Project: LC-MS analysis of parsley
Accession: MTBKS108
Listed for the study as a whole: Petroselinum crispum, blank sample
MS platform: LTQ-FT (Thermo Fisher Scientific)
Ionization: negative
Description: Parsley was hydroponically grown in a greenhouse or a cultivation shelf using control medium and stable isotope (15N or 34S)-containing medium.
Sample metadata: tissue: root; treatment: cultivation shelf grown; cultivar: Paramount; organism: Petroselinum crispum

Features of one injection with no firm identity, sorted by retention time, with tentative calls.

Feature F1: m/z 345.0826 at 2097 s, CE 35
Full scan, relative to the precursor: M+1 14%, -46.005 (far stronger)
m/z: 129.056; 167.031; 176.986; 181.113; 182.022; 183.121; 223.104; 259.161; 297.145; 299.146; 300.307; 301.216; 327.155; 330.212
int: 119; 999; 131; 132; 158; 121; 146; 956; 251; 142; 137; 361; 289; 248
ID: Ion formula probably C14H17O10-. Much of the strong signal is not assigned to this ion.

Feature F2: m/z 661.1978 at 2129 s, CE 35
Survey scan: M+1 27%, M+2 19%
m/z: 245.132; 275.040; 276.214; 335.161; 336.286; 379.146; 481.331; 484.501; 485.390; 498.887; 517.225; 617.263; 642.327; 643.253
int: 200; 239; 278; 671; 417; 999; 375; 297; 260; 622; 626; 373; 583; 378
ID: Ranked ion formulas (unconfirmed): C22H38N4O17P-, score 0.10.

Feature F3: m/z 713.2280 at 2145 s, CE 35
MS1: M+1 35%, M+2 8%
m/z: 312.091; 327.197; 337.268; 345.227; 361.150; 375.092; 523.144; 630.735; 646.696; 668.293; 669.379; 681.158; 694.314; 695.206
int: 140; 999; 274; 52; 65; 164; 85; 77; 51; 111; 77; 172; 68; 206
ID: Ranked ion formulas (unconfirmed): C26H42N4O17P-, score 0.47; C37H37N4O9S-, score 0.09.

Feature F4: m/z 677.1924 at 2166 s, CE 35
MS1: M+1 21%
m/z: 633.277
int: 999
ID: Ion formula probably C28H37O19-. This scan alone may not settle the call. Much of the strong signal is not assigned to this ion.

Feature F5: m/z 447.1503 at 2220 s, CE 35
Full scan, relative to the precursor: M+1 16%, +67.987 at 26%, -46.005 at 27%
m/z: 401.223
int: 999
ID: Ion formula probably C19H27O12-. Another ion of the same compound would help confirm this. Much of the strong signal is not assigned to this ion.

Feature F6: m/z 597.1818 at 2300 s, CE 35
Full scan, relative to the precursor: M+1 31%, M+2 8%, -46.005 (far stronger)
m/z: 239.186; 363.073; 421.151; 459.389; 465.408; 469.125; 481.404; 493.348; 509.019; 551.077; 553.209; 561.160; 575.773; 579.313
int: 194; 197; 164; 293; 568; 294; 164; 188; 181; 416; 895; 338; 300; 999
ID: Ion formula probably C27H33O15-. Much of the strong signal is not assigned to this ion.

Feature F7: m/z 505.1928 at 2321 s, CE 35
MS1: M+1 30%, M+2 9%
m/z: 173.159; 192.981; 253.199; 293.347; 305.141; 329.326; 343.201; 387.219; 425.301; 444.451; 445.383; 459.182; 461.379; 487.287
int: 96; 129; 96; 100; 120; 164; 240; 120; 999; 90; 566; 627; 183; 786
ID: Ion formula probably C22H33O13-. Much of the strong signal is not assigned to this ion.

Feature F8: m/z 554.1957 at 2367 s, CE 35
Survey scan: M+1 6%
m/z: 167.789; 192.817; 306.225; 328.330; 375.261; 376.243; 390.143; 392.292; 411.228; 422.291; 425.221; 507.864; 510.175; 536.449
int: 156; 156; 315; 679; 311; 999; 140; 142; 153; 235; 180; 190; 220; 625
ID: Ion formula probably C26H33O13-. What was isolated is the M+1 isotope of that ion.
